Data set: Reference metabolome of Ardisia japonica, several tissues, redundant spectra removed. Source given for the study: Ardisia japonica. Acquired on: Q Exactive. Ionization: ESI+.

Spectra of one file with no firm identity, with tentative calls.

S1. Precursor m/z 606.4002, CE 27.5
m=123.044 h=19 C7H7O2+
m=139.075 h=10 C8H11O2+
m=151.075 h=9 C9H11O2+
m=153.055 h=18 C8H9O3+
m=167.034 h=27 C8H7O4+
m=167.070 h=22 C9H11O3+
m=168.042 h=65 C8H8O4+•
m=169.050 h=22 C8H9O4+
m=181.050 h=15 C9H9O4+
m=181.086 h=26 C10H13O3+
m=182.058 h=96 C9H10O4+•
m=183.065 h=42 C9H11O4+
m=184.073 h=16 C9H12O4+•
m=193.086 h=9 C11H13O3+
m=196.073 h=37 C10H12O4+•
m=197.081 h=47 C10H13O4+
m=198.088 h=31 C10H14O4+•
m=207.102 h=10 C12H15O3+
m=211.097 h=50 C11H15O4+
m=213.112 h=17 C11H17O4+
m=321.241 h=10
m=469.294 h=13
m=487.305 h=27 C29H43O6+ (C5H13NO2 lost)
m=497.290 h=30
m=529.317 h=34 C31H45O7+ (C3H11NO lost)
m=546.318 h=24 C31H46O8+•
m=547.323 h=12
m=561.342 h=100 C32H49O8+ (C2H7N lost)
-> Ion formula probably C34H56NO8+.

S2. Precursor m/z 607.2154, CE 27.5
m=395.110 h=3 C20H20NaO7+
m=410.133 h=9 C21H23NaO7+•
m=411.139 h=1
m=607.215 h=100 C31H36NaO11+ (precursor)
-> Ion C31H36NaO11+, likely [M+Na]+ of C31H36O11; structure open. Likely class: Furanoid lignans.
Candidates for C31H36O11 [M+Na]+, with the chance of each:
  buddlenol B, COc1cc(C(O)C(CO)Oc2c(OC)cc(C3Oc4c(OC)cc(C=CCO)cc4C3CO)cc2OC)ccc1O 0.25
  Hedyotol C, COc1cc(C(O)C(CO)Oc2c(OC)cc(C3OCC4C(c5ccc(O)c(OC)c5)OCC34)cc2OC)ccc1O 0.23
  other 0.52

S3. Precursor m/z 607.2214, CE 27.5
m=315.105 h=100 C12H20NaO8+
m=316.108 h=2
-> Ion formula probably C24H40NaO16+.

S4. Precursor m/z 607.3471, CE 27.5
m=55.055 h=19 C4H7+
m=67.055 h=61 C5H7+
m=69.034 h=16 C4H5O+
m=69.071 h=19 C5H9+
m=79.055 h=46 C6H7+
m=81.034 h=60 C5H5O+
m=81.071 h=77 C6H9+
m=83.050 h=14 C5H7O+
m=83.086 h=13 C6H11+
m=91.055 h=35 C7H7+
m=93.070 h=52 C7H9+
m=95.050 h=12 C6H7O+
m=95.086 h=24 C7H11+
m=97.029 h=12 C5H5O2+
m=105.070 h=19 C8H9+
m=107.086 h=27 C8H11+
m=109.029 h=14 C6H5O2+
m=117.070 h=13 C9H9+
m=121.101 h=15 C9H13+
m=131.085 h=13 C10H11+
m=133.101 h=13 C10H13+
m=149.133 h=21 C11H17+
m=159.117 h=12 C12H15+
m=195.138 h=16 C12H19O2+
m=269.175 h=14 C15H25O4+
m=395.206 h=14 C21H31O7+
m=463.305 h=15 C27H43O6+ (C6H8O4 lost)
m=607.347 h=100 C33H51O10+ (precursor)
-> Ion formula probably C33H51O10+.

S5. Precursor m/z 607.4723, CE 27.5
m=55.055 h=38 C4H7+
m=67.055 h=10 C5H7+
m=69.071 h=37 C5H9+
m=81.071 h=11 C6H9+
m=83.013 h=9 C4H3O2+
m=83.086 h=13 C6H11+
m=91.055 h=6 C7H7+
m=95.086 h=7 C7H11+
m=97.102 h=7 C7H13+
m=109.065 h=7 C7H9O+
m=137.060 h=100 C8H9O2+
m=138.068 h=25 C8H10O2+•
m=151.075 h=9 C9H11O2+
m=163.075 h=24 C10H11O2+
m=177.091 h=23 C11H13O2+
m=213.091 h=17 C14H13O2+
m=227.106 h=10 C15H15O2+
m=241.086 h=37 C15H13O3+
m=255.102 h=28 C16H15O3+
m=257.081 h=14 C15H13O4+
m=258.089 h=19 C15H14O4+•
m=259.097 h=42 C15H15O4+
m=271.096 h=45 C16H15O4+
m=273.112 h=29 C16H17O4+
m=426.275 h=10
m=427.284 h=30 C27H39O4+ (C13H24 lost)
m=439.284 h=31 C28H39O4+ (C12H24 lost)
m=607.472 h=96 C40H63O4+ (precursor)
-> Ion formula probably C40H63O4+.

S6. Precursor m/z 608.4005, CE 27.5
m=57.071 h=42 C4H9+
m=81.034 h=4
m=87.045 h=21 C4H7O2+
m=89.060 h=100 C4H9O2+
m=91.055 h=13 C7H7+
m=93.070 h=10 C7H9+
m=95.050 h=3
m=105.070 h=8 C8H9+
m=107.086 h=3
m=119.050 h=4 C8H7O+
m=119.086 h=7 C9H11+
m=121.065 h=38 C8H9O+
m=131.071 h=10 C6H11O3+
m=133.086 h=63 C6H13O3+
m=147.080 h=17 C10H11O+
m=149.096 h=5 C10H13O+
m=159.117 h=4
m=161.107 h=4
m=165.091 h=8 C10H13O2+
m=175.097 h=6 C8H15O4+
m=177.112 h=26 C8H17O4+
m=177.128 h=26 C12H17O+
m=203.143 h=5 C14H19O+
m=221.154 h=40 C14H21O2+
m=247.169 h=4
m=265.180 h=14 C16H25O3+
m=591.375 h=18 C30H55O11+ (NH3 lost)
m=608.396 h=5 C30H58NO11+ (precursor)
-> Tentatively CCCCc1ccc(OCCOCCOCCOCCOCCOCCOCCOCCOCCOCCO)cc1 or a related isomer (C30H54O11, [M+NH4]+). Likely class: Benzene and substituted derivatives.
Candidates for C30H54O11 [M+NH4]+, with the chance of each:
  CCCCc1ccc(OCCOCCOCCOCCOCCOCCOCCOCCOCCOCCO)cc1 0.24
  CC(C)(C)c1ccc(OCCOCCOCCOCCOCCOCCOCCOCCOCCOCCO)cc1 (in silico) 0.09
  other 0.67

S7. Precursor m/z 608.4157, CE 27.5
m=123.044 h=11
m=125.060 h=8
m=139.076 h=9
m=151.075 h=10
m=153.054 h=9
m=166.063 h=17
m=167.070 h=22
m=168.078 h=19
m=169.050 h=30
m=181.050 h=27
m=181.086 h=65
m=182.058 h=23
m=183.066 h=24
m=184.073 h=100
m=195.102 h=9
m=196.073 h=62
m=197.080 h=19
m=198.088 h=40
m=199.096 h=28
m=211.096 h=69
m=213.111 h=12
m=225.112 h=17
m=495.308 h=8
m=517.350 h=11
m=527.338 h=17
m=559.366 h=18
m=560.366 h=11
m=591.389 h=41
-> Precursor loses NH3 to 591.389. Low-mass fragments fit 169.050 C8H9O4+, 153.054 C8H9O3+, 151.075 C9H11O2+, 139.076 C8H11O2+, 125.060 C7H9O2+, 123.044 C7H7O2+. No formula scored well. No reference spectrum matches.

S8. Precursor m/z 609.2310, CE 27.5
m=159.042 h=16 C8H8NaO2+
m=204.039 h=1
m=205.047 h=2 C9H10NaO4+
m=245.079 h=1 C12H14NaO4+
m=367.116 h=1 C19H20NaO6+
m=379.116 h=1 C20H20NaO6+
m=397.126 h=5 C20H22NaO7+
m=411.142 h=1
m=412.150 h=7 C21H25NaO7+•
m=413.155 h=1
m=609.230 h=100 C31H38NaO11+ (precursor)
-> Tentatively COc1cc(CC2COC(c3cc(OC)c(OC(CO)C(O)c4ccc(O)c(OC)c4)c(OC)c3)C2CO)ccc1O or a related isomer (C31H38O11, [M+Na]+).
Candidates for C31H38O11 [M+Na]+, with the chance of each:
  COc1cc(CC2COC(c3cc(OC)c(OC(CO)C(O)c4ccc(O)c(OC)c4)c(OC)c3)C2CO)ccc1O 0.25
  COc1cc(C(O)C(CO)Oc2c(OC)cc(C3Oc4c(OC)cc(CCCO)cc4C3CO)cc2OC)ccc1O 0.24
  other 0.51

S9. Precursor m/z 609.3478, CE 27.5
m=55.055 h=14 C4H7+
m=67.055 h=15 C5H7+
m=69.034 h=8 C4H5O+
m=69.071 h=100 C5H9+
m=81.071 h=41 C6H9+
m=83.086 h=8 C6H11+
m=85.029 h=11 C4H5O2+
m=93.071 h=13 C7H9+
m=95.086 h=26 C7H11+
m=97.065 h=6 C6H9O+
m=105.070 h=7 C8H9+
m=107.086 h=14 C8H11+
m=109.102 h=24 C8H13+
m=111.117 h=30 C8H15+
m=119.086 h=7 C9H11+
m=121.102 h=12 C9H13+
m=123.117 h=22 C9H15+
m=127.039 h=9 C6H7O3+
m=127.112 h=6 C8H15O+
m=139.112 h=21 C9H15O+
m=149.133 h=6 C11H17+
m=157.122 h=7 C9H17O2+
m=179.143 h=6 C12H19O+
m=289.253 h=8 C20H33O+
m=295.263 h=41 C19H35O2+
m=307.263 h=85 C20H35O2+
m=308.266 h=8
m=325.273 h=25 C20H37O3+
-> Ion C29H53O13+, likely [M+H]+ of C29H52O13; structure open.

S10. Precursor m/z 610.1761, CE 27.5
m=91.058 h=2
m=152.061 h=1
m=165.069 h=1
m=180.057 h=2
m=195.081 h=2
m=208.052 h=3
m=222.067 h=1
m=223.075 h=2
m=236.047 h=1
m=239.070 h=3
m=249.055 h=1
m=252.042 h=5
m=267.065 h=14 C16H11O4+
m=280.038 h=2
m=295.060 h=100 C17H11O5+
m=296.064 h=4
m=327.086 h=66 C18H15O6+
m=328.089 h=2
m=355.070 h=2
-> Ion formula probably C27H32NO15+.

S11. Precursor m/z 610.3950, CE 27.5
m=79.055 h=5 C6H7+
m=109.065 h=8 C7H9O+
m=123.044 h=10 C7H7O2+
m=137.060 h=33 C8H9O2+
m=140.047 h=9
m=151.075 h=7 C9H11O2+
m=153.055 h=13 C8H9O3+
m=155.071 h=9 C8H11O3+
m=167.034 h=9 C8H7O4+
m=167.070 h=16 C9H11O3+
m=168.042 h=8
m=168.078 h=6
m=169.050 h=22 C8H9O4+
m=179.071 h=6 C10H11O3+
m=181.049 h=22 C9H9O4+
m=181.086 h=10 C10H13O3+
m=182.058 h=22 C9H10O4+•
m=183.065 h=100 C9H11O4+
m=184.073 h=22 C9H12O4+•
m=193.086 h=7 C11H13O3+
m=196.073 h=30 C10H12O4+•
m=197.081 h=22 C10H13O4+
m=198.089 h=9
m=211.096 h=54 C11H15O4+
m=497.289 h=7 C30H41O6+ (C3H15NO3 lost)
m=529.316 h=18 C31H45O7+ (C2H11NO2 lost)
m=561.342 h=18 C32H49O8+ (CH7NO lost)
m=593.368 h=7 C33H53O9+ (NH3 lost)
-> Ion formula probably C33H56NO9+.

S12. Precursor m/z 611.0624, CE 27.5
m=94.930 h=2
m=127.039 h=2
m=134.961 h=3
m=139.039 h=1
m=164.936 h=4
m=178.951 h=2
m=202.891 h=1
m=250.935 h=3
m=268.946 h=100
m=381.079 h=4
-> Reads as inorganic or metal-containing ion.

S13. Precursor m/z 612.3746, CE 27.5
m=79.055 h=9 C6H7+
m=81.071 h=8 C6H9+
m=109.065 h=9 C7H9O+
m=121.065 h=9 C8H9O+
m=123.044 h=8 C7H7O2+
m=125.060 h=8 C7H9O2+
m=137.060 h=45 C8H9O2+
m=139.075 h=15 C8H11O2+
m=151.076 h=9 C9H11O2+
m=153.055 h=27 C8H9O3+
m=155.070 h=8 C8H11O3+
m=167.070 h=91 C9H11O3+
m=168.042 h=9
m=169.050 h=28 C8H9O4+
m=170.057 h=9
m=171.029 h=8 C7H7O5+
m=181.086 h=18 C10H13O3+
m=183.065 h=100 C9H11O4+
m=186.053 h=14 C8H10O5+•
m=197.081 h=18 C10H13O4+
m=198.052 h=8
m=199.060 h=15 C9H11O5+
m=209.081 h=15 C11H13O4+
m=213.076 h=50 C10H13O5+
m=223.097 h=8 C12H15O4+
m=499.269 h=17 C29H39O7+ (C3H15NO3 lost)
m=531.295 h=25 C30H43O8+ (C2H11NO2 lost)
m=563.322 h=15 C31H47O9+ (CH7NO lost)
-> Ion formula probably C32H54NO10+.

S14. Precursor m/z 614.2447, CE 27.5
m=79.055 h=9 C6H7+
m=107.050 h=30 C7H7O+
m=117.070 h=5 C9H9+
m=145.065 h=9 C10H9O+
m=149.096 h=5 C10H13O+
m=153.055 h=5 C8H9O3+
m=157.066 h=5 C11H9O+
m=161.060 h=8 C10H9O2+
m=167.070 h=92 C9H11O3+
m=173.060 h=7 C11H9O2+
m=181.050 h=66 C9H9O4+
m=187.076 h=7 C12H11O2+
m=189.055 h=6 C11H9O3+
m=195.066 h=6 C10H11O4+
m=201.055 h=7 C12H9O3+
m=205.086 h=7 C12H13O3+
m=218.058 h=5
m=219.102 h=5 C13H15O3+
m=221.081 h=9 C12H13O4+
m=233.081 h=46 C13H13O4+
m=235.097 h=33 C13H15O4+
m=251.092 h=26 C13H15O5+
m=263.092 h=19 C14H15O5+
m=281.103 h=9 C14H17O6+
m=387.145 h=6
m=399.143 h=10
m=417.155 h=100 C22H25O8+ (C6H15NO6 lost)
m=435.165 h=27 C22H27O9+ (C6H13NO5 lost)
-> Tentatively COc1cc(C(=O)C2COC(c3cc(OC)c(OC4OC(CO)C(O)C(O)C4O)c(OC)c3)C2CO)cc(OC)c1O or a related isomer (C28H36O14, [M+NH4]+). Likely class: Lignan glycosides.

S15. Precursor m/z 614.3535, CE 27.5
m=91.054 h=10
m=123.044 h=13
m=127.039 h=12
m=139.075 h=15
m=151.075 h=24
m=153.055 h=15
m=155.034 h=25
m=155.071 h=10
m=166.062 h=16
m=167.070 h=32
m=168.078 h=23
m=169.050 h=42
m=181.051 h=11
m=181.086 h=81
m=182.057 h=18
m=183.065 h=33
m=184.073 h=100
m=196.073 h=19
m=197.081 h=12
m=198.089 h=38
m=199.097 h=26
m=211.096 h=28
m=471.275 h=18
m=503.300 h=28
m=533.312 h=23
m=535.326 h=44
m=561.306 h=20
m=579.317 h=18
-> Precursor loses H2O + NH3 to 579.317. Tentative formulas, best first: C31H52NO11+ 0.74. If right, neutral C31H48O11, [M+NH4]+. Assuming C31H52NO11+: main product ions: 579.317 C31H47O10+, 561.306 C31H45O9+, 535.326 C30H47O8+, 533.312 C30H45O8+, 503.300 C29H43O7+, 471.275 C28H39O6+, 211.096 C11H15O4+, 199.097 C10H15O4+, 197.081 C10H13O4+, 183.065 C9H11O4+, 181.086 C10H13O3+, 181.051 C9H9O4+, 169.050 C8H9O4+, 167.070 C9H11O3+, 155.071 C8H11O3+, 155.034 C7H7O4+, 153.055 C8H9O3+, 151.075 C9H11O2+, 139.075 C8H11O2+, 127.039 C6H7O3+, 123.044 C7H7O2+, 91.054 C7H7+. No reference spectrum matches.
